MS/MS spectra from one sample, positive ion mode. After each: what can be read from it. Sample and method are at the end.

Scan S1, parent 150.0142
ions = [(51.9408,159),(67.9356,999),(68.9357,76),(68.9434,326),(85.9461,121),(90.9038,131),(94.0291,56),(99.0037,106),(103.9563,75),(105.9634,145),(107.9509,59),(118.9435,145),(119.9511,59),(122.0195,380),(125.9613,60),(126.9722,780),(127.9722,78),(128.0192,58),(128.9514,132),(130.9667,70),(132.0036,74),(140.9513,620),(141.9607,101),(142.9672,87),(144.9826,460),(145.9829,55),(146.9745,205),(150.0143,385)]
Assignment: Reads as inorganic or metal-containing ion. (p = 0.80). Eluted at 56 s.

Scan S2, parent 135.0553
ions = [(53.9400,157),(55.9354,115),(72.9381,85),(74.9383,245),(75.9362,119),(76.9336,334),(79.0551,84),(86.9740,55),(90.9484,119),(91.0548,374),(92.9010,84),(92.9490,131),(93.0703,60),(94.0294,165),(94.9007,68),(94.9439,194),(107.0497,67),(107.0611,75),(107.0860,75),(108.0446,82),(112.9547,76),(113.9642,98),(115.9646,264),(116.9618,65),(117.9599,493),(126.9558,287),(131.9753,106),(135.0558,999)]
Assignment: Main product ions: 94.0294 C5H4NO+, 79.0551 C6H7+. Ion formula C7H7N2O+; adduct and structure open. Eluted at 56 s.

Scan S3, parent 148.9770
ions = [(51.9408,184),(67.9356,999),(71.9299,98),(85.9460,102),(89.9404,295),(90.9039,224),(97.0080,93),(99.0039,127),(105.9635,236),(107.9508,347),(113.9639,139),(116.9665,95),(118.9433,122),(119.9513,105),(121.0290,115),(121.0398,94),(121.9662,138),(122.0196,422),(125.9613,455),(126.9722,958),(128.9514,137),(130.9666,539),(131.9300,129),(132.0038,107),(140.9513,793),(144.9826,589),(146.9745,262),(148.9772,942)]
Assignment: Reads as inorganic or metal-containing ion. (p = 0.80). Eluted at 56 s.

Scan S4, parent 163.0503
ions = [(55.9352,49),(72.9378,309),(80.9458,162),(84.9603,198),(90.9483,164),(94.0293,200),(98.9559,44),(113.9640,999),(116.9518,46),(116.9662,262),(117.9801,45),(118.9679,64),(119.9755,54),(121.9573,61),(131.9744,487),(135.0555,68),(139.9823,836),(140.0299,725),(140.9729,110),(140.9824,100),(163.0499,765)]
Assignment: Tentative composition C8H7N2O2+. Much of the strong signal is not assigned to this ion. Eluted at 57 s.

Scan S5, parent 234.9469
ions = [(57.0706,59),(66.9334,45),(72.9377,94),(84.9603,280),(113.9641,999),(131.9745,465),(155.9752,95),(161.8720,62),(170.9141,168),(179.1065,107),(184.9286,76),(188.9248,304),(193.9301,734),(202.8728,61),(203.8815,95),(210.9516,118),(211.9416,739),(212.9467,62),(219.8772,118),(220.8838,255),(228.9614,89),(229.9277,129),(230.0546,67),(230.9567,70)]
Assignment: Reads as inorganic or metal-containing ion. (p = 0.80). Eluted at 58 s.

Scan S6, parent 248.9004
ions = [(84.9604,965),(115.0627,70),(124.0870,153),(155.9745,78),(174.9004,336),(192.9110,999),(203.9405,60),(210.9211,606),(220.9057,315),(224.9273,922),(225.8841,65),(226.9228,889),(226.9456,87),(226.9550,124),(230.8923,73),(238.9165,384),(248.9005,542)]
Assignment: Reads as inorganic or metal-containing ion. (p = 0.80). Eluted at 59 s.

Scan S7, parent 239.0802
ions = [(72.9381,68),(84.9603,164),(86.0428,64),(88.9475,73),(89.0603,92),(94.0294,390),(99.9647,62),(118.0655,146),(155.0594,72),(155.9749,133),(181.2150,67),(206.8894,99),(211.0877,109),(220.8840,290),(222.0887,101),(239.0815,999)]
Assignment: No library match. No confident formula. Low-mass fragments fit 118.0655 C8H8N+, 94.0294 C5H4NO+, 89.0603 C4H9O2+. Possible markers: 89.0603 (polyethylene glycol unit). Eluted at 59 s.

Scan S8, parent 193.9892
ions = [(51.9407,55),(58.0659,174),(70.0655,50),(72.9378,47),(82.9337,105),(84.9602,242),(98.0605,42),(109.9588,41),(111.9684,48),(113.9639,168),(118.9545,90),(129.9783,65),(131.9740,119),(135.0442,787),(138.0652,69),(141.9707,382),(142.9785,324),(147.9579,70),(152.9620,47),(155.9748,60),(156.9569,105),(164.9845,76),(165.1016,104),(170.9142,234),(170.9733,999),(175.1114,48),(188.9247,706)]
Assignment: Reads as inorganic or metal-containing ion. (p = 0.80). Eluted at 59 s.

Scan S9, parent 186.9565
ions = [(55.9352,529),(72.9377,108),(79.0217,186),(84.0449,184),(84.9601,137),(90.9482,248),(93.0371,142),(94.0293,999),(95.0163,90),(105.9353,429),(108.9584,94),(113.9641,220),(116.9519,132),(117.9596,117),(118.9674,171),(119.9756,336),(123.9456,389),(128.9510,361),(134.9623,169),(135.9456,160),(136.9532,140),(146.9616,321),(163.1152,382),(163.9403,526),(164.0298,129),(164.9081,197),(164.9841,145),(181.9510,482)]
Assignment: Reads as inorganic or metal-containing ion. (p = 0.80). Eluted at 60 s.

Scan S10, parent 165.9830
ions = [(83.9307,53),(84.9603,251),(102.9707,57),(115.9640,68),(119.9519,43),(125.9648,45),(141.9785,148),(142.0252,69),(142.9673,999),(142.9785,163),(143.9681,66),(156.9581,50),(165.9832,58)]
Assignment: Reads as inorganic or metal-containing ion. (p = 0.80). Eluted at 62 s.

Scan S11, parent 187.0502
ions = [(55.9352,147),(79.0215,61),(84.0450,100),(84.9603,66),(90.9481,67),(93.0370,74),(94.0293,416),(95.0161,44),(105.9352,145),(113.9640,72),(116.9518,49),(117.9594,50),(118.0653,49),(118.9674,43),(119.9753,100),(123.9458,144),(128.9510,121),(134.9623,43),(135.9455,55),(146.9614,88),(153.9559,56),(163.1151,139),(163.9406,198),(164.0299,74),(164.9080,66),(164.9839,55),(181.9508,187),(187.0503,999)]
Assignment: Possibly a dimer of the ion at 94.0293. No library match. No confident formula. Low-mass fragments fit 94.0293 C5H4NO+, 84.0450 C4H6NO+. Possible markers: 84.0450 (glutamate or glutamine fragment). Eluted at 66 s.

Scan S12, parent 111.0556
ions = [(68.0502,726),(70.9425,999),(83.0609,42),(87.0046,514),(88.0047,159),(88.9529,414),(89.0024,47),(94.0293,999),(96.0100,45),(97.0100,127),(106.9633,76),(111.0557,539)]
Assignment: Fragments: 94.0293 C5H4NO+, 83.0609 C4H7N2+, 68.0502 C4H6N+. Likely formula C5H6N2O ([M+H]+, ion C5H7N2O+). Eluted at 69 s.

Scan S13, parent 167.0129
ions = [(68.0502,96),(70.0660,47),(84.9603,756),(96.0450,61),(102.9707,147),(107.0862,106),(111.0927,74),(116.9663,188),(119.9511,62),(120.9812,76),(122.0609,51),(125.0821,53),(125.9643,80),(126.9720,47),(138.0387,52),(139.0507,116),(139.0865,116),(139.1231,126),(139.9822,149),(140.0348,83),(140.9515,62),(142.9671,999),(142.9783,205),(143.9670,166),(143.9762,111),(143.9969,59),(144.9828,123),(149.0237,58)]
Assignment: Reads as inorganic or metal-containing ion. (p = 0.80). Eluted at 76 s.

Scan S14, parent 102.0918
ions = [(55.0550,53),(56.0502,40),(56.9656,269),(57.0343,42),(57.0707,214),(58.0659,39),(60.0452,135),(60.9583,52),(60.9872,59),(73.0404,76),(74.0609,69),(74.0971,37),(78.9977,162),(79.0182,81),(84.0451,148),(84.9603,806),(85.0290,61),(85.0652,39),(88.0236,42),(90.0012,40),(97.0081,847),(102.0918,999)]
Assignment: Fragments: 74.0609 C3H8NO+, 60.0452 C2H6NO+, 57.0707 C4H9+. Ion formula C5H12NO+; adduct and structure open. Much of the strong signal is not assigned to this ion. Eluted at 77 s.

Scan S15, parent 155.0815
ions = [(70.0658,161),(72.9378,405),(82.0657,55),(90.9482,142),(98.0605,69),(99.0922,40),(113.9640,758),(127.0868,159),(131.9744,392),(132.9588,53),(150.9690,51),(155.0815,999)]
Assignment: Fragments: 127.0868 C6H11N2O+, 98.0605 C5H8NO+, 82.0657 C5H8N+, 70.0658 C4H8N+. Ion formula C7H11N2O2+; adduct and structure open. Much of the strong signal is not assigned to this ion. Eluted at 79 s.

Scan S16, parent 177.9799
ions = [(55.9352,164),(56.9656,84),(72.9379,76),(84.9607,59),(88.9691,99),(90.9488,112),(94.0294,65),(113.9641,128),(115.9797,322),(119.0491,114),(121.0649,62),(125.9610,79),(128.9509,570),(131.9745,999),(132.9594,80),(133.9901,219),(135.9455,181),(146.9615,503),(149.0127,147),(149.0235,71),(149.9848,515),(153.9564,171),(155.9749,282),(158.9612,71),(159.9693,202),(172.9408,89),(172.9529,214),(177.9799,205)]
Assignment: Reads as inorganic or metal-containing ion. (p = 0.80). Eluted at 87 s.

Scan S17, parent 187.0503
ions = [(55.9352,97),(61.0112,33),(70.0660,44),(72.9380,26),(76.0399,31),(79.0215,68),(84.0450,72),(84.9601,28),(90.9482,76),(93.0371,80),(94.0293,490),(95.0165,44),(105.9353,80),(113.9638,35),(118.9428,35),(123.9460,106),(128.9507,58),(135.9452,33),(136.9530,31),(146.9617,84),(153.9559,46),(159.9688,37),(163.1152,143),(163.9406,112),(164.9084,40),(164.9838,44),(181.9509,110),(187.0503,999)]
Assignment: Possibly a dimer of the ion at 94.0293. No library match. No confident formula. Low-mass fragments fit 94.0293 C5H4NO+, 84.0450 C4H6NO+, 76.0399 C2H6NO2+. Eluted at 96 s.

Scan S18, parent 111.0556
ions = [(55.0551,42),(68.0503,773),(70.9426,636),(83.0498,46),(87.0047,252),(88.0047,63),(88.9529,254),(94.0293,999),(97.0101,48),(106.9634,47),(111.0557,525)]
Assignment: Peaks explained: 94.0293 C5H4NO+, 68.0503 C4H6N+, 55.0551 C4H7+. Likely formula C5H6N2O ([M+H]+, ion C5H7N2O+). (p = 0.86). Eluted at 99 s.
Possible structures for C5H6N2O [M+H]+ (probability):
- 1H-Pyrrole-2-carboxamide, NC(=O)c1ccc[nH]1 0.08
- 1,3-dihydro-1,3-diazepin-2-one, O=C1NC=CC=CN1 0.08
- 2,4-diazabicyclo[3.2.0]hept-6-en-3-one, O=C1NC2C=CC2N1 0.03
- other 0.81

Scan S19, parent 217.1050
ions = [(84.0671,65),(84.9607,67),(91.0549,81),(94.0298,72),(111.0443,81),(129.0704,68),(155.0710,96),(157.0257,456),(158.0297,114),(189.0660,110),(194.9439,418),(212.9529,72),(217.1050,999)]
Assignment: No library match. No confident formula. Low-mass fragments fit 129.0704 C10H9+, 91.0549 C7H7+. Possible markers: 91.0549 (benzyl or tropylium). Eluted at 104 s.

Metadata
Instrument: Q Exactive
Run type: blank
Method: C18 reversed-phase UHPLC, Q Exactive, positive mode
Title: Lab Serum Samples - No Phree Kit 020520
